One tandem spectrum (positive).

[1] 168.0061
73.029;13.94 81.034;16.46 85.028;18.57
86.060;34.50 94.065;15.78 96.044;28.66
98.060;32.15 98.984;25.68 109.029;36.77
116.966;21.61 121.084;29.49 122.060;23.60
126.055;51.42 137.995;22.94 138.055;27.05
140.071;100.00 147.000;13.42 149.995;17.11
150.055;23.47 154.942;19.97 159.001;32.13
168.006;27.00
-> Precursor loses H2O to 149.995, CH2O to 137.995. Small ions: 85.028 C4H5O2+, 73.029 C3H5O2+. No confident formula. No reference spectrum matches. Retention time: 4.4 min.

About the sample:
Sample origin: Penicillium
Acquired on: Q Exactive
Sample metadata: extract: methanol-water (1:1); method: Scherzo column, positive ESI, Q Exactive; material: fungal Mycelia; time: 1 month
Project: Tomato Endophyte Positive Mode
Accession: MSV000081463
